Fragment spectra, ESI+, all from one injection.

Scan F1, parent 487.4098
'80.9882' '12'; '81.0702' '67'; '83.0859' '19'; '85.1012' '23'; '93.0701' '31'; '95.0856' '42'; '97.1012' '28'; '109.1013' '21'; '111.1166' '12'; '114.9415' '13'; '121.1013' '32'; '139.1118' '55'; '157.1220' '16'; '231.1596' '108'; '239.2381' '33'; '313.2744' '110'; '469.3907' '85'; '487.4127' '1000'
Low-mass fragments fit 121.1013 C9H13+, 111.1166 C8H15+, 109.1013 C8H13+, 97.1012 C7H13+, 95.0856 C7H11+, 93.0701 C7H9+, 85.1012 C6H13+, 83.0859 C6H11+, 81.0702 C6H9+. Retention 6.4 min.

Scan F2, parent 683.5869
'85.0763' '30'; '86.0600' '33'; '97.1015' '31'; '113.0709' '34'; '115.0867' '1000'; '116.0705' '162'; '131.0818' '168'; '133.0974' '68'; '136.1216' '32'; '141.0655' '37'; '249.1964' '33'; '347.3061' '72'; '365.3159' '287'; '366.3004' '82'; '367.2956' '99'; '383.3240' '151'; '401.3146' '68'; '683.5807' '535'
Low-mass fragments fit 116.0705 C5H10NO2+, 115.0867 C5H11N2O+. Retention 5.9 min.

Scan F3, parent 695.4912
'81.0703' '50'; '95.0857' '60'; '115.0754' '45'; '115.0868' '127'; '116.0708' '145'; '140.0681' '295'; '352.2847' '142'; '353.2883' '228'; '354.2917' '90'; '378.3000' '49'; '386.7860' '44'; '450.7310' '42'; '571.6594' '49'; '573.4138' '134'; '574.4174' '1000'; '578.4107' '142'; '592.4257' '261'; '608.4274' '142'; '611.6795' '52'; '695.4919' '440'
Low-mass fragments fit 116.0708 C5H10NO2+, 115.0868 C5H11N2O+, 95.0857 C7H11+, 81.0703 C6H9+. Retention 6.3 min.

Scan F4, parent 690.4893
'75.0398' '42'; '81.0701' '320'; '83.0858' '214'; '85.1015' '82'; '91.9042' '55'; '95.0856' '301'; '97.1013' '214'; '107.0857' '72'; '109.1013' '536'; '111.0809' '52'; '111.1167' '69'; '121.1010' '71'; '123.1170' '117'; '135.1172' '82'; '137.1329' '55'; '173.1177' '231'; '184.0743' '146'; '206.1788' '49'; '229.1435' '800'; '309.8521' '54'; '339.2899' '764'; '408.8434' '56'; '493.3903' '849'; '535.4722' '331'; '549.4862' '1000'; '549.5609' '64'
Low-mass fragments fit 137.1329 C10H17+, 135.1172 C10H15+, 123.1170 C9H15+, 121.1010 C9H13+, 111.1167 C8H15+, 109.1013 C8H13+, 107.0857 C8H11+, 97.1013 C7H13+, 95.0856 C7H11+, 85.1015 C6H13+, 83.0858 C6H11+, 81.0701 C6H9+. Tentative formulas, best first: C40H69NO6P+ (score 0.12, explains 95%). Retention 7.1 min.

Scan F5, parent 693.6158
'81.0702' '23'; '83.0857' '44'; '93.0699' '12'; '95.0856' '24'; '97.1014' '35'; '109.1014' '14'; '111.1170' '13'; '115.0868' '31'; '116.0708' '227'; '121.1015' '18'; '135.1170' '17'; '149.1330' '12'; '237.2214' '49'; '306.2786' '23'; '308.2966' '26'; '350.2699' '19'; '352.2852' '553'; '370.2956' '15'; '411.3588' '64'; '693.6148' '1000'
Best ion formula, uncertain: C42H81N2O5+. This spectrum alone may not be enough to confirm it. Retention 6.4 min.
Fragment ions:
693.6148 C42H81N2O5+ precursor
411.3588 C24H47N2O3+
352.2852 C21H38NO3+
308.2966 C20H38NO+
306.2786 C20H36NO+
237.2214 C16H29O+
116.0708 C5H10NO2+
115.0868 C5H11N2O+
97.1014 C7H13+
95.0856 C7H11+
83.0857 C6H11+
81.0702 C6H9+

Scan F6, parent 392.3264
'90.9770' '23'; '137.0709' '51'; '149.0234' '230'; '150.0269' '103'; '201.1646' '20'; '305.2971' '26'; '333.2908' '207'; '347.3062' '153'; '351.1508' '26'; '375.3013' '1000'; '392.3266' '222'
Best ion formula, uncertain: C23H42N3O2+. Retention 6.2 min.
Possible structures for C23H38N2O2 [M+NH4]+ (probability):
CC(C)(C)NC(=O)C1CCC2C3CCC4NC(=O)CCC4(C)C3CCC12C: 0.20
something else: 0.80
Fragment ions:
392.3266 C23H42N3O2+ precursor
375.3013 C23H39N2O2+ loss of NH3
347.3062 C22H39N2O+ loss of CH3NO
333.2908 C21H37N2O+ loss of C2H5NO
137.0709 C7H9N2O+

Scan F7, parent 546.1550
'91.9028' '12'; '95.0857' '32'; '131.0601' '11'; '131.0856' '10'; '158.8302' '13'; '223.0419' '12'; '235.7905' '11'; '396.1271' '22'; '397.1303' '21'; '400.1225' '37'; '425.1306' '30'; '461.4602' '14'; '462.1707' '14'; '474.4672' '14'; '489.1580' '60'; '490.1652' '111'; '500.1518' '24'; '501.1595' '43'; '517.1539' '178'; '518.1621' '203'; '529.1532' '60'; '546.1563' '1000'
Precursor loses CO to 518.1621, CH2O2 to 500.1518. Low-mass fragments fit 131.0601 C8H7N2+, 95.0857 C7H11+. Tentative formulas, best first: C25H28N3O9S+ (score 0.08, explains 85%). Retention 6.9 min.

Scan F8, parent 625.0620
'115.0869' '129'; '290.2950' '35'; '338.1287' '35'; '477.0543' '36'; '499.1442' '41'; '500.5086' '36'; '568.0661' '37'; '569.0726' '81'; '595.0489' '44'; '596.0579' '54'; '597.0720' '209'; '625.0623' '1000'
Precursor loses CH2O to 595.0489. Low-mass fragments fit 115.0869 C5H11N2O+. Retention 5.9 min.

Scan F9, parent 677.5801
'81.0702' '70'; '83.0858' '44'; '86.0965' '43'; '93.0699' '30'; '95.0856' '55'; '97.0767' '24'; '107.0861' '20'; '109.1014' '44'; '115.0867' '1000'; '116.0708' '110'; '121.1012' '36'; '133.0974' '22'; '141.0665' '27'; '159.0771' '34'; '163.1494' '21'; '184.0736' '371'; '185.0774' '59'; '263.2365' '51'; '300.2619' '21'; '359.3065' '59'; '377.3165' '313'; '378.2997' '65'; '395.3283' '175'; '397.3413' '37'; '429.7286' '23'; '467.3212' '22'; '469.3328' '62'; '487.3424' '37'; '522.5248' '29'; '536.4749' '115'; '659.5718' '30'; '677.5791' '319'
Low-mass fragments fit 116.0708 C5H10NO2+, 115.0867 C5H11N2O+, 95.0856 C7H11+, 81.0702 C6H9+. Retention 6.1 min.

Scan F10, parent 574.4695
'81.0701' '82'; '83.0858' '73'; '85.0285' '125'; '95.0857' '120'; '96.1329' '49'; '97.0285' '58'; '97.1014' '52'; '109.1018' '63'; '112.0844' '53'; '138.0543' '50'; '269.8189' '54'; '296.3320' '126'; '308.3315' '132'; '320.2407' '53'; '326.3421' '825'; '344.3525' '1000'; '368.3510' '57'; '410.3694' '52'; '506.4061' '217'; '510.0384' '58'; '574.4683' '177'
Precursor loses C5H8 to 506.4061. Tentative formulas, best first: C32H64NO7+ (score 0.56, explains 80%). Assuming C32H64NO7+: main product ions: 506.4061 C27H56NO7+, 368.3510 C23H46NO2+, 344.3525 C21H46NO2+, 326.3421 C21H44NO+, 308.3315 C21H42N+, 296.3320 C20H42N+, 109.1018 C8H13+, 97.1014 C7H13+, 97.0285 C5H5O2+, 95.0857 C7H11+, 85.0285 C4H5O2+, 83.0858 C6H11+, 81.0701 C6H9+. Retention 6.2 min.

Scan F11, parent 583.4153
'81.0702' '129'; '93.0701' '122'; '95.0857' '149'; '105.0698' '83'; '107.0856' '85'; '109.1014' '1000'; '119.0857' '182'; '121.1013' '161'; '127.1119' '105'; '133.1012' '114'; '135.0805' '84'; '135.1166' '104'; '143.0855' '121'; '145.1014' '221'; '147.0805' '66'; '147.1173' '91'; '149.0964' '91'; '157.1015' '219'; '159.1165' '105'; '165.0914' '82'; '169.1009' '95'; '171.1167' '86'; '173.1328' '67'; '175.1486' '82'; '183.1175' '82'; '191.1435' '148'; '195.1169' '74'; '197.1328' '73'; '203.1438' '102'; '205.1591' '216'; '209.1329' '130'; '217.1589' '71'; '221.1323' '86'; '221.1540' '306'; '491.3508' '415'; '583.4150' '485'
Best ion formula, uncertain: C40H55O3+. This ion alone may not settle the call. Retention 6.3 min.
Fragment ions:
583.4150 C40H55O3+ precursor
491.3508 C33H47O3+ loss of C7H8
221.1540 C14H21O2+
221.1323 C17H17+
217.1589 C15H21O+
209.1329 C16H17+
205.1591 C14H21O+
203.1438 C14H19O+
197.1328 C15H17+
195.1169 C15H15+
191.1435 C13H19O+
183.1175 C14H15+
175.1486 C13H19+
173.1328 C13H17+
171.1167 C13H15+
169.1009 C13H13+
165.0914 C10H13O2+
159.1165 C12H15+
157.1015 C12H13+
149.0964 C10H13O+
147.1173 C11H15+
147.0805 C10H11O+
145.1014 C11H13+
143.0855 C11H11+
135.1166 C10H15+
135.0805 C9H11O+
133.1012 C10H13+
127.1119 C8H15O+
121.1013 C9H13+
119.0857 C9H11+
109.1014 C8H13+
107.0856 C8H11+
105.0698 C8H9+
95.0857 C7H11+
93.0701 C7H9+
81.0702 C6H9+

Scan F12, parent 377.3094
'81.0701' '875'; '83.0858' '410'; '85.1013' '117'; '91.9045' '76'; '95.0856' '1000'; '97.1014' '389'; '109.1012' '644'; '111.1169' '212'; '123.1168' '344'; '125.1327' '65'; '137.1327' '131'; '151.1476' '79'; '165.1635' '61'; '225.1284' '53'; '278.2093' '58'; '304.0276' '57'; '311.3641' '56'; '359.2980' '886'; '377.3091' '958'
Precursor loses H2O to 359.2980. Tentative formulas, best first: C21H45O3S+ (score 0.84, explains 86%). Top candidate: [M+H]+ of C21H44O3S. Assuming C21H45O3S+: fragments: 359.2980 C21H43O2S+, 165.1635 C12H21+, 151.1476 C11H19+, 137.1327 C10H17+, 125.1327 C9H17+, 123.1168 C9H15+, 111.1169 C8H15+, 109.1012 C8H13+, 97.1014 C7H13+, 95.0856 C7H11+, 85.1013 C6H13+, 83.0858 C6H11+, 81.0701 C6H9+. Retention 5.7 min.

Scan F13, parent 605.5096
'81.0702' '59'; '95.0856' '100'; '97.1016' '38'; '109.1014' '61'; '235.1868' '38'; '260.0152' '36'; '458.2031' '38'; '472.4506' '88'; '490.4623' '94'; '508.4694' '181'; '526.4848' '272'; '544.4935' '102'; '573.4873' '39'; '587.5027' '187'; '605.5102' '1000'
Low-mass fragments fit 109.1014 C8H13+, 97.1016 C7H13+, 95.0856 C7H11+, 81.0702 C6H9+. Retention 5.6 min.

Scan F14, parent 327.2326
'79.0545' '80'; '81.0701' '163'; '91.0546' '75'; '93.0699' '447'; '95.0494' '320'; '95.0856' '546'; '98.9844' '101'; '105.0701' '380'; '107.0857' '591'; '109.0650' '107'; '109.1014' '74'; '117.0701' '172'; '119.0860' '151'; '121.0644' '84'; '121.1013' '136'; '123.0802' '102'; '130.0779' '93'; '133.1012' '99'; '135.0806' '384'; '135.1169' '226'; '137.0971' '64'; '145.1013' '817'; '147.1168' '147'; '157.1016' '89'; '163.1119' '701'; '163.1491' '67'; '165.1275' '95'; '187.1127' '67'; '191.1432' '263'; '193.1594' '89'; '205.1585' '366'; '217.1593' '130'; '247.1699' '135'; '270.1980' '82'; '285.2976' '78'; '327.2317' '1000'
Likely formula C22H30O2 ([M+H]+, ion C22H31O2+). Retention 6.4 min.
Fragment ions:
327.2317 C22H31O2+ precursor
270.1980 C19H26O+•
247.1699 C16H23O2+ loss of C6H8
217.1593 C15H21O+
205.1585 C14H21O+
193.1594 C13H21O+
191.1432 C13H19O+
187.1127 C13H15O+
165.1275 C11H17O+
163.1491 C12H19+
163.1119 C11H15O+
157.1016 C12H13+
147.1168 C11H15+
145.1013 C11H13+
137.0971 C9H13O+
135.1169 C10H15+
135.0806 C9H11O+
133.1012 C10H13+
130.0779 C10H10+•
123.0802 C8H11O+
121.1013 C9H13+
121.0644 C8H9O+
119.0860 C9H11+
117.0701 C9H9+
109.1014 C8H13+
109.0650 C7H9O+
107.0857 C8H11+
105.0701 C8H9+
95.0856 C7H11+
95.0494 C6H7O+
93.0699 C7H9+
91.0546 C7H7+
81.0701 C6H9+
79.0545 C6H7+

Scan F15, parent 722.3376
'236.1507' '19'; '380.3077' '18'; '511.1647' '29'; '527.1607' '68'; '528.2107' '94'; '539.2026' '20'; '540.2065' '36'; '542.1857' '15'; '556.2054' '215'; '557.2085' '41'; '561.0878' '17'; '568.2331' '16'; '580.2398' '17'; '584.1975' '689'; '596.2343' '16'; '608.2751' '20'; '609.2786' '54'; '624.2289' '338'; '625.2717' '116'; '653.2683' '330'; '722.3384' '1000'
Tentative formulas, best first: C36H52NO14+ (score 0.18, explains 92%). Retention 6.5 min.

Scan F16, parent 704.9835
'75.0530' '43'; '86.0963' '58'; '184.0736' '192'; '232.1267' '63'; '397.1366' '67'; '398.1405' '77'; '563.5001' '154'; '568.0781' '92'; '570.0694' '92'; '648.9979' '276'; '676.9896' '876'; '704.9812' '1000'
Precursor loses CO to 676.9896. Low-mass fragments fit 86.0963 C5H12N+. Retention 6.0 min.

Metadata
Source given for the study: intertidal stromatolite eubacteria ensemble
Instrument: Q Exactive
Preparation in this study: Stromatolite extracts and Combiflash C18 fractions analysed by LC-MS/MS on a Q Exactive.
Sample: material: stromatolite; flag: 3; setting: intertidal pool
Project: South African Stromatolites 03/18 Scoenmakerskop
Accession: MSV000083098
